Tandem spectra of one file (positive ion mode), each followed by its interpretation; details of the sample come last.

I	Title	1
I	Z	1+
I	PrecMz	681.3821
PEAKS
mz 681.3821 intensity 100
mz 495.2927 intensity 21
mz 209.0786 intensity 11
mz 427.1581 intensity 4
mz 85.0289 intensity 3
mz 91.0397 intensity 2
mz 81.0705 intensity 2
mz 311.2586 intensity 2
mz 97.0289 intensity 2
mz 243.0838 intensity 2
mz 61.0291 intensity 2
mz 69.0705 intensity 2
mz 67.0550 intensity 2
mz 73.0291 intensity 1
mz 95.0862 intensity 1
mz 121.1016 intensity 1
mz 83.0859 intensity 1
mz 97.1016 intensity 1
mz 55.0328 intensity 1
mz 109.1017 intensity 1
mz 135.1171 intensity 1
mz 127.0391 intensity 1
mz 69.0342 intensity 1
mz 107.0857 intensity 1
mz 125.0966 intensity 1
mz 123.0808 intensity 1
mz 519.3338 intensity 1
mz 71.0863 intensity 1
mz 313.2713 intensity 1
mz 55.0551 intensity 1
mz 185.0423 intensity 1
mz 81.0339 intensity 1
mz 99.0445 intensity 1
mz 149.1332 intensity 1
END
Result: Fragments with one fitting formula: 121.1016 C9H13+, 97.1016 C7H13+, 97.0289 C5H5O2+, 95.0862 C7H11+, 91.0397 C3H7O3+, 85.0289 C4H5O2+, 83.0859 C6H11+, 81.0705 C6H9+, 73.0291 C3H5O2+, 69.0705 C5H9+. Tentative formulas, best first: C34H58NaO12+ (89% of fragment height). Retention 637 s.

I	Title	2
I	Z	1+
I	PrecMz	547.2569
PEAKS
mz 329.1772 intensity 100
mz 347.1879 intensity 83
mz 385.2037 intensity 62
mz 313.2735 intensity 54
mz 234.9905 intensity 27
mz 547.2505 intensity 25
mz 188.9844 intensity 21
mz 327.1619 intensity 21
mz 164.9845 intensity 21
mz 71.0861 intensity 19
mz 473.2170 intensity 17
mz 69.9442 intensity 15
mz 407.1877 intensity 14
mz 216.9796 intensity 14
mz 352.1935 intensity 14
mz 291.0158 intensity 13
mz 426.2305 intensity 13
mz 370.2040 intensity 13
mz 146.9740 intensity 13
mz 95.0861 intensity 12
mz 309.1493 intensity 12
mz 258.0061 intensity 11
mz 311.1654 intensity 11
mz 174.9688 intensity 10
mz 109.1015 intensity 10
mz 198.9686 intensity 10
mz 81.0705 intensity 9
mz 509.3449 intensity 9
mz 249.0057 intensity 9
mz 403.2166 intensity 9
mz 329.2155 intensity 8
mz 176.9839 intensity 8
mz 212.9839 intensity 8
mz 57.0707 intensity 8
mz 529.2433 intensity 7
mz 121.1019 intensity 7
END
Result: Fragments with one fitting formula: 121.1019 C9H13+, 109.1015 C8H13+, 95.0861 C7H11+, 81.0705 C6H9+, 71.0861 C5H11+. Retention 638 s.

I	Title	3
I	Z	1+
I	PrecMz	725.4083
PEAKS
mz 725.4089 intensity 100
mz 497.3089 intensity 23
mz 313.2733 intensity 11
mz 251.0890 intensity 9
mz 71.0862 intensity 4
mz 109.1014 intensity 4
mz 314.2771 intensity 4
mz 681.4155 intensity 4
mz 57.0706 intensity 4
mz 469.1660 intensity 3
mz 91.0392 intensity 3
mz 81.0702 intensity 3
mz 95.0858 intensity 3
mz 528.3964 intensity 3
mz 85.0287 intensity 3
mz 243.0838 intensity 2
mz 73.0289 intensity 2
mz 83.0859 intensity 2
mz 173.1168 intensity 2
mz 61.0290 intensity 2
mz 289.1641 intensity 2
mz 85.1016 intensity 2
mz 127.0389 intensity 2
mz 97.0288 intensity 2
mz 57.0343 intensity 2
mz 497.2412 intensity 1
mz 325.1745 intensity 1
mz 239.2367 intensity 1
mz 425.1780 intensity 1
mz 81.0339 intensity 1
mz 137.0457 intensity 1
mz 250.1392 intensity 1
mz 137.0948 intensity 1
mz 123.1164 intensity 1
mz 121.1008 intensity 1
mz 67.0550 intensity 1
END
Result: Fragments with one fitting formula: 137.0457 C5H5N4O+, 127.0389 C6H7O3+, 109.1014 C8H13+, 97.0288 C5H5O2+, 95.0858 C7H11+, 91.0392 C3H7O3+, 85.1016 C6H13+, 85.0287 C4H5O2+, 83.0859 C6H11+, 81.0702 C6H9+, 81.0339 C5H5O+, 73.0289 C3H5O2+, 71.0862 C5H11+, 61.0290 C2H5O2+. Retention 674 s.

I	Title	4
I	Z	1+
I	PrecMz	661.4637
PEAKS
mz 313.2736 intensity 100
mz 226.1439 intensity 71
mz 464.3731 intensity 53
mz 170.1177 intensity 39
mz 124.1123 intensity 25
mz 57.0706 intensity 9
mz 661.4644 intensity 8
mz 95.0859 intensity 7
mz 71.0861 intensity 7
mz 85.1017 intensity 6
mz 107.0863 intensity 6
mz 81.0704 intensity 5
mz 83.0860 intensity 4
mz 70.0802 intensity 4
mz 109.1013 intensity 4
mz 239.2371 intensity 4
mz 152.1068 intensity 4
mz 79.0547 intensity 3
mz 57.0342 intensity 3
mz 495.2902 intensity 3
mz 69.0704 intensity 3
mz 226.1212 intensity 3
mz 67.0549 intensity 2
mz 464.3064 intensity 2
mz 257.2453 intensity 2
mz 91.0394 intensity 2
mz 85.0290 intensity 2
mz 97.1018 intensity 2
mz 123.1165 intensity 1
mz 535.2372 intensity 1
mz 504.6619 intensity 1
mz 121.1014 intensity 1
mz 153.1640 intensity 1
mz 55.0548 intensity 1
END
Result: Fragments with one fitting formula: 170.1177 C9H16NO2+, 124.1123 C8H14N+, 107.0863 C8H11+, 95.0859 C7H11+, 85.1017 C6H13+, 81.0704 C6H9+, 71.0861 C5H11+. Tentative formulas, best first: C34H65N2O10+ (85% of fragment height). Retention 683 s.

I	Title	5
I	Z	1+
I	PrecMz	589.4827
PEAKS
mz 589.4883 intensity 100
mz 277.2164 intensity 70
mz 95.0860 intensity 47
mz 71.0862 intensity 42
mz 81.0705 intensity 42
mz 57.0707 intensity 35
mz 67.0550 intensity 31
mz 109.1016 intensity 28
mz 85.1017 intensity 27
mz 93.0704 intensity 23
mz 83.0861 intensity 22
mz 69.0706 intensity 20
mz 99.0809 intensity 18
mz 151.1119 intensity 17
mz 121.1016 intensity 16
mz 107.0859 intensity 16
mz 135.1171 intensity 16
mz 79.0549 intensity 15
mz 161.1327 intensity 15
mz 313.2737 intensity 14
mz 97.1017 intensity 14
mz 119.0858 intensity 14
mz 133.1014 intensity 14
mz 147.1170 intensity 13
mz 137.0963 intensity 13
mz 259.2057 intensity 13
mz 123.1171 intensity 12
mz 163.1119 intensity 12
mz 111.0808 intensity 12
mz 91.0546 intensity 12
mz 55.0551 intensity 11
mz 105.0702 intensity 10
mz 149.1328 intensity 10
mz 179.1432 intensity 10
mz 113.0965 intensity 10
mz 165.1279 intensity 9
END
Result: Tentative formulas, best first: C37H65O5+ (89% of fragment height). If C37H65O5+: main product ions: 313.2737 C19H37O3+, 277.2164 C18H29O2+, 259.2057 C18H27O+, 179.1432 C12H19O+, 165.1279 C11H17O+, 163.1119 C11H15O+, 161.1327 C12H17+, 151.1119 C10H15O+, 149.1328 C11H17+, 147.1170 C11H15+, 137.0963 C9H13O+, 135.1171 C10H15+, 133.1014 C10H13+, 123.1171 C9H15+, 121.1016 C9H13+, 119.0858 C9H11+, 113.0965 C7H13O+, 111.0808 C7H11O+, 109.1016 C8H13+, 107.0859 C8H11+, 105.0702 C8H9+, 99.0809 C6H11O+, 97.1017 C7H13+, 95.0860 C7H11+, 93.0704 C7H9+, 91.0546 C7H7+, 85.1017 C6H13+, 83.0861 C6H11+, 81.0705 C6H9+, 79.0549 C6H7+, 71.0862 C5H11+, 69.0706 C5H9+, 67.0550 C5H7+, 57.0707 C4H9+, 55.0551 C4H7+. Retention 687 s.

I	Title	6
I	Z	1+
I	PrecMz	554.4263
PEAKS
mz 89.0602 intensity 100 <C4H9O2+>
mz 73.0290 intensity 81 <C3H5O2+>
mz 133.0861 intensity 81 <C6H13O3+>
mz 327.2014 intensity 52 <C14H31O8+>
mz 177.1123 intensity 26 <C8H17O4+>
mz 355.1963 intensity 12 <C15H31O9+>
mz 107.0707 intensity 8 <C4H11O3+>
mz 554.4211 intensity 7
mz 130.0863 intensity 7
mz 205.1071 intensity 6 <C9H17O5+>
mz 283.1747 intensity 6
mz 239.1500 intensity 5 <C10H23O6+>
mz 87.0446 intensity 4
mz 71.0861 intensity 4
mz 57.0707 intensity 3
mz 81.0706 intensity 3
mz 161.0810 intensity 3
mz 221.1382 intensity 3
mz 109.1018 intensity 3
mz 85.1018 intensity 2
mz 224.1285 intensity 2
mz 95.0859 intensity 2
mz 299.0620 intensity 2
mz 223.1333 intensity 2
mz 73.0651 intensity 1
mz 123.1172 intensity 1
mz 135.1174 intensity 1
mz 117.0553 intensity 1
mz 298.1631 intensity 1
mz 93.0701 intensity 1
mz 88.0387 intensity 1
mz 69.0708 intensity 1
mz 475.2646 intensity 1
mz 135.0800 intensity 1
mz 353.8309 intensity 1
mz 83.0861 intensity 1
END
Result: Ion C28H60NO9+, likely [M+NH4]+ of C28H56O9; structure open. Estimated probability 0.74. Retention 694 s.

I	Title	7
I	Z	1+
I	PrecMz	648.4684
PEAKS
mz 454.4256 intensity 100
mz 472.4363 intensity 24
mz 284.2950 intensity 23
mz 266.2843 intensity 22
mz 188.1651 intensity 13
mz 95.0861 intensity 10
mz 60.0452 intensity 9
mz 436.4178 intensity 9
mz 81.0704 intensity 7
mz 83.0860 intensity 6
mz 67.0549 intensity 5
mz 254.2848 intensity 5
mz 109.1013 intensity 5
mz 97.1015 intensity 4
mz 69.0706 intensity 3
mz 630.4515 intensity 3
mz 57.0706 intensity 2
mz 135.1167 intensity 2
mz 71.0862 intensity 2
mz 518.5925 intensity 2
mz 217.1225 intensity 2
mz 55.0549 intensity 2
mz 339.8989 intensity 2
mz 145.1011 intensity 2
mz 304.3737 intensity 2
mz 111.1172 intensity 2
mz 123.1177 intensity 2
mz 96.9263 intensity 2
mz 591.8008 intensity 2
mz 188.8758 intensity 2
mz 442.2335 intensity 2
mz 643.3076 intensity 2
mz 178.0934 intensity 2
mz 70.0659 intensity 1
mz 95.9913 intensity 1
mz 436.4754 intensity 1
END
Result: Mass differences fit C6H8O6 to 472.4363. Tentative formulas, best first: C34H66NO10+ (85% of fragment height). If C34H66NO10+: main product ions: 472.4363 C28H58NO4+, 454.4256 C28H56NO3+, 284.2950 C18H38NO+, 266.2843 C18H36N+, 254.2848 C17H36N+, 188.1651 C10H22NO2+, 109.1013 C8H13+, 97.1015 C7H13+, 95.0861 C7H11+, 83.0860 C6H11+, 81.0704 C6H9+, 67.0549 C5H7+. Retention 705 s.

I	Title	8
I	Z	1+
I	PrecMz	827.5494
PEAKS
mz 827.5485 intensity 100 <precursor>
mz 497.3087 intensity 14 <C25H46NaO8+>
mz 353.2304 intensity 10 <C18H34NaO5+>
mz 571.3090 intensity 6 <C27H48NaO11+>
mz 91.9512 intensity 5
mz 313.2738 intensity 3 <C19H37O3+>
mz 85.0289 intensity 2 <C4H5O2+>
mz 91.0396 intensity 2 <C3H7O3+>
mz 61.0292 intensity 2 <C2H5O2+>
mz 97.0289 intensity 2 <C5H5O2+>
mz 71.0861 intensity 2 <C5H11+>
mz 95.0861 intensity 2 <C7H11+>
mz 73.0289 intensity 2 <C3H5O2+>
mz 127.0387 intensity 1 <C6H7O3+>
mz 243.0849 intensity 1 <C9H16NaO6+>
mz 91.9449 intensity 1
mz 85.1017 intensity 1 <C6H13+>
mz 69.9843 intensity 1
mz 81.0705 intensity 1 <C6H9+>
mz 109.1015 intensity 1 <C8H13+>
mz 69.0343 intensity 1 <C4H5O+>
mz 83.0859 intensity 1 <C6H11+>
mz 101.0238 intensity 1 <C4H5O3+>
mz 352.2179 intensity 1
mz 351.2155 intensity 1 <C18H32NaO5+>
mz 67.0548 intensity 1 <C5H7+>
mz 665.5014 intensity 1 <C39H69O8+>
mz 81.0341 intensity 1 <C5H5O+>
mz 206.8838 intensity 1
mz 69.0706 intensity 1 <C5H9+>
mz 681.4219 intensity 1
END
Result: Ion formula probably C43H80NaO13+. Estimated probability 0.67. Retention 707 s.

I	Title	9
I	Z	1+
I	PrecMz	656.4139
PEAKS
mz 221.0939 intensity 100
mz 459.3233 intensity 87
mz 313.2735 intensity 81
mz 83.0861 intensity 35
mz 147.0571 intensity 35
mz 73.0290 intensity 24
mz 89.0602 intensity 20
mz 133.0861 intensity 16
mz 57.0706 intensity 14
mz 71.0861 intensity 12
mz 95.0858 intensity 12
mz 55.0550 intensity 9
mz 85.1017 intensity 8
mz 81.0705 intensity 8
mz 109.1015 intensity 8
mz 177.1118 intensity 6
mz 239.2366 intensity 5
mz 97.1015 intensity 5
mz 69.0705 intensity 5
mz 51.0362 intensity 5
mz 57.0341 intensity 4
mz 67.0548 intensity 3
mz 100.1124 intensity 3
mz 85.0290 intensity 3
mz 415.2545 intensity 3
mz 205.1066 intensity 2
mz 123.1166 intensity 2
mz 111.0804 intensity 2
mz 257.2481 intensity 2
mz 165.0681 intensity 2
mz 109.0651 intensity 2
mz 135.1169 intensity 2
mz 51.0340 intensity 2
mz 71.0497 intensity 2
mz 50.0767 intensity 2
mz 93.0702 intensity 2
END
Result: Fragments with one fitting formula: 133.0861 C6H13O3+, 109.1015 C8H13+, 97.1015 C7H13+, 95.0858 C7H11+, 89.0602 C4H9O2+, 85.1017 C6H13+, 83.0861 C6H11+, 81.0705 C6H9+, 73.0290 C3H5O2+, 71.0861 C5H11+. Retention 709 s.

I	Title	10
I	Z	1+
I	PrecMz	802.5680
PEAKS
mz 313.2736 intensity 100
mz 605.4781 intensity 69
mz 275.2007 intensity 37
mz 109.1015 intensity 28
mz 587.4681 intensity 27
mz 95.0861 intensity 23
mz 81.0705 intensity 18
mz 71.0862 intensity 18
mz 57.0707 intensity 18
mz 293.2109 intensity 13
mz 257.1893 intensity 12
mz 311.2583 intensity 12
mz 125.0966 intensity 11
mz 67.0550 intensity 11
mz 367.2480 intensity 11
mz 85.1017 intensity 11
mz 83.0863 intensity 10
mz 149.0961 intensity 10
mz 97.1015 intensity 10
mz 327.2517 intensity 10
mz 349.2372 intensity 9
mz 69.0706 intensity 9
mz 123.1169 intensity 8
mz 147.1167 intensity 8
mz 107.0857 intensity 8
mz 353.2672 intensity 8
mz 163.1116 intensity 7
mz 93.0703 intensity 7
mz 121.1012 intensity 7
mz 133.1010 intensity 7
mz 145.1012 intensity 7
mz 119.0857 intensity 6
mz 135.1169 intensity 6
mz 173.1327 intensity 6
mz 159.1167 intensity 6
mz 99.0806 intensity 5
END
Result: Fragments with one fitting formula: 173.1327 C13H17+, 159.1167 C12H15+, 149.0961 C10H13O+, 145.1012 C11H13+, 135.1169 C10H15+, 133.1010 C10H13+, 125.0966 C8H13O+, 123.1169 C9H15+, 121.1012 C9H13+, 119.0857 C9H11+, 109.1015 C8H13+, 107.0857 C8H11+, 99.0806 C6H11O+, 97.1015 C7H13+, 95.0861 C7H11+, 93.0703 C7H9+, 85.1017 C6H13+, 83.0863 C6H11+, 81.0705 C6H9+, 71.0862 C5H11+, 69.0706 C5H9+. Retention 714 s.

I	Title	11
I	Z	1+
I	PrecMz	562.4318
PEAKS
mz 313.2735 intensity 100
mz 527.3943 intensity 94 <C30H55O7+>
mz 173.1174 intensity 72 <C9H17O3+>
mz 289.1644 intensity 70 <C14H25O6+>
mz 109.1018 intensity 33 <C8H13+>
mz 137.0966 intensity 26 <C9H13O+>
mz 95.0861 intensity 23 <C7H11+>
mz 71.0863 intensity 23 <C5H11+>
mz 57.0707 intensity 21 <C4H9+>
mz 119.0858 intensity 19 <C9H11+>
mz 83.0861 intensity 17 <C6H11+>
mz 81.0705 intensity 16 <C6H9+>
mz 67.0549 intensity 15 <C5H7+>
mz 183.1020 intensity 14 <C10H15O3+>
mz 85.1018 intensity 13 <C6H13+>
mz 165.0912 intensity 11 <C10H13O2+>
mz 239.2367 intensity 10 <C16H31O+>
mz 215.1281 intensity 9 <C11H19O4+>
mz 97.1016 intensity 8 <C7H13+>
mz 69.0706 intensity 7 <C5H9+>
mz 155.1066 intensity 6 <C9H15O2+>
mz 249.1091 intensity 5
mz 123.0809 intensity 5 <C8H11O+>
mz 57.0345 intensity 4 <C3H5O+>
mz 271.1543 intensity 4 <C14H23O5+>
mz 345.0112 intensity 4
mz 269.2002 intensity 4
mz 363.7328 intensity 4
mz 66.0284 intensity 4
END
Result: Ion C30H60NO8+, likely [M+NH4]+ of C30H56O8; structure open. Estimated probability 1.00. Retention 727 s.

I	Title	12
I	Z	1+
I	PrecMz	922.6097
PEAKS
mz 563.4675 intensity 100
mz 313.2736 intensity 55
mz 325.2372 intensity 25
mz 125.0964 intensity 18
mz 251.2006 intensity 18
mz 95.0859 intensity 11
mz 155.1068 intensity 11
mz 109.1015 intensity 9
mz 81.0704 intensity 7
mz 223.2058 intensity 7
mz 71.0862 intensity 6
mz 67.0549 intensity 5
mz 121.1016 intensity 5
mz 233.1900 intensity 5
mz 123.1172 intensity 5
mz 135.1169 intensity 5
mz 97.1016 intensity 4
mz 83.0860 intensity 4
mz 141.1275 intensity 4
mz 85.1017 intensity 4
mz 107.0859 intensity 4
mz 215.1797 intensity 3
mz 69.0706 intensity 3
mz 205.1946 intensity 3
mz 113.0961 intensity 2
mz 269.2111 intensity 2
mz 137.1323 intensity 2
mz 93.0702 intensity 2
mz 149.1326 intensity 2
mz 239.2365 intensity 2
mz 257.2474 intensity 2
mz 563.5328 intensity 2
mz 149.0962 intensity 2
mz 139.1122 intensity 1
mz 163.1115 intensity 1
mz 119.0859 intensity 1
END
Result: Fragments with one fitting formula: 155.1068 C9H15O2+, 125.0964 C8H13O+, 121.1016 C9H13+, 109.1015 C8H13+, 95.0859 C7H11+, 81.0704 C6H9+, 71.0862 C5H11+, 67.0549 C5H7+. Retention 731 s.

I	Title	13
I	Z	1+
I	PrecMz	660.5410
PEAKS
mz 313.2735 intensity 100
mz 467.3727 intensity 79
mz 229.1436 intensity 43 <C12H21O4+>
mz 507.4036 intensity 43
mz 109.1015 intensity 34 <C8H13+>
mz 95.0859 intensity 27 <C7H11+>
mz 71.0861 intensity 26 <C5H11+>
mz 67.0548 intensity 25 <C5H7+>
mz 81.0704 intensity 24 <C6H9+>
mz 57.0706 intensity 19 <C4H9+>
mz 227.1275 intensity 16 <C12H19O4+>
mz 83.0861 intensity 16 <C6H11+>
mz 589.4791 intensity 15
mz 607.4948 intensity 15 <C37H67O6+>
mz 85.1017 intensity 15 <C6H13+>
mz 269.1747 intensity 14 <C15H25O4+>
mz 144.0655 intensity 14
mz 173.1176 intensity 13 <C9H17O3+>
mz 291.1590 intensity 11 <C17H23O4+>
mz 277.2158 intensity 10
mz 93.0704 intensity 10 <C7H9+>
mz 69.9581 intensity 9
mz 351.2530 intensity 9 <C21H35O4+>
mz 97.1015 intensity 9 <C7H13+>
mz 84.0449 intensity 9
mz 484.4644 intensity 8
mz 123.1172 intensity 8 <C9H15+>
mz 69.0707 intensity 7 <C5H9+>
mz 89.0604 intensity 7
mz 55.0550 intensity 7 <C4H7+>
mz 57.0343 intensity 6 <C3H5O+>
mz 126.0550 intensity 6
mz 119.0854 intensity 6 <C9H11+>
mz 453.3576 intensity 6
mz 99.0810 intensity 6 <C6H11O+>
mz 111.0807 intensity 6 <C7H11O+>
END
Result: The ion is C37H74NO8+. Estimated probability 0.99. Retention 738 s.

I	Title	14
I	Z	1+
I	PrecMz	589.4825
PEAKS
mz 313.2736 intensity 100 <C19H37O3+>
mz 589.4860 intensity 82 <precursor>
mz 259.2055 intensity 76 <C18H27O+>
mz 95.0859 intensity 69 <C7H11+>
mz 57.0706 intensity 66 <C4H9+>
mz 71.0861 intensity 64 <C5H11+>
mz 81.0704 intensity 59 <C6H9+>
mz 277.2157 intensity 55
mz 161.1324 intensity 53 <C12H17+>
mz 67.0549 intensity 49 <C5H7+>
mz 241.1951 intensity 46 <C18H25+>
mz 175.1480 intensity 45 <C13H19+>
mz 85.1017 intensity 37 <C6H13+>
mz 147.1169 intensity 36 <C11H15+>
mz 119.0858 intensity 36 <C9H11+>
mz 109.1015 intensity 35 <C8H13+>
mz 83.0861 intensity 35 <C6H11+>
mz 93.0702 intensity 34 <C7H9+>
mz 133.1012 intensity 32 <C10H13+>
mz 107.0858 intensity 29 <C8H11+>
mz 333.2421 intensity 29
mz 69.0705 intensity 28 <C5H9+>
mz 121.1014 intensity 27 <C9H13+>
mz 135.1168 intensity 27 <C10H15+>
mz 105.0703 intensity 25 <C8H9+>
mz 79.0547 intensity 22 <C6H7+>
mz 171.1167 intensity 21 <C13H15+>
mz 149.1323 intensity 18 <C11H17+>
mz 91.0546 intensity 18 <C7H7+>
mz 185.1324 intensity 18 <C14H17+>
mz 97.1016 intensity 17 <C7H13+>
mz 123.1169 intensity 15 <C9H15+>
mz 99.0807 intensity 15 <C6H11O+>
mz 231.2103 intensity 14
mz 111.0805 intensity 14 <C7H11O+>
mz 173.1322 intensity 14 <C13H17+>
END
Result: Ion C37H65O5+, likely [M+H]+ of C37H64O5; structure open. Likely class: Glycerolipids. A better scan would help confirm this. Estimated probability 0.84. Retention 744 s.

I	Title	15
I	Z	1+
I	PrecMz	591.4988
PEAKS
mz 591.4991 intensity 100 <precursor>
mz 183.1381 intensity 66 <C11H19O2+>
mz 95.0859 intensity 64 <C7H11+>
mz 81.0704 intensity 52 <C6H9+>
mz 57.0706 intensity 48 <C4H9+>
mz 109.1015 intensity 41 <C8H13+>
mz 71.0862 intensity 38 <C5H11+>
mz 251.2368 intensity 35 <C17H31O+>
mz 69.0705 intensity 35 <C5H9+>
mz 67.0549 intensity 33 <C5H7+>
mz 279.2316 intensity 33
mz 169.1588 intensity 30 <C11H21O+>
mz 83.0860 intensity 29 <C6H11+>
mz 153.1273 intensity 24 <C10H17O+>
mz 121.1014 intensity 23 <C9H13+>
mz 313.2731 intensity 22
mz 85.1017 intensity 21 <C6H13+>
mz 135.1170 intensity 20 <C10H15+>
mz 123.1171 intensity 19 <C9H15+>
mz 97.1016 intensity 18 <C7H13+>
mz 107.0859 intensity 15 <C8H11+>
mz 93.0704 intensity 14 <C7H9+>
mz 55.0550 intensity 13 <C4H7+>
mz 141.1277 intensity 12 <C9H17O+>
mz 261.2218 intensity 10 <C18H29O+>
mz 233.2262 intensity 8 <C17H29+>
mz 79.0548 intensity 8 <C6H7+>
mz 573.4907 intensity 8 <C37H65O4+>
mz 297.2416 intensity 8
mz 57.0342 intensity 8 <C3H5O+>
mz 151.1484 intensity 7 <C11H19+>
mz 119.0856 intensity 7 <C9H11+>
mz 137.1327 intensity 7 <C10H17+>
mz 149.1326 intensity 6 <C11H17+>
mz 133.1015 intensity 6 <C10H13+>
mz 243.2113 intensity 6 <C18H27+>
END
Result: Ion formula probably C37H67O5+. Estimated probability 0.65. Retention 766 s.

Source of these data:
Source given for the study: environmental samples
Study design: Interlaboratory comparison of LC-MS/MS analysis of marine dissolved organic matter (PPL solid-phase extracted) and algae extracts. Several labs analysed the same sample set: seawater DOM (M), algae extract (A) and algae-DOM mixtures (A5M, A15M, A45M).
Run details: material: algae extract; method: laboratory 7; extract: PPL solid-phase extraction
Dataset: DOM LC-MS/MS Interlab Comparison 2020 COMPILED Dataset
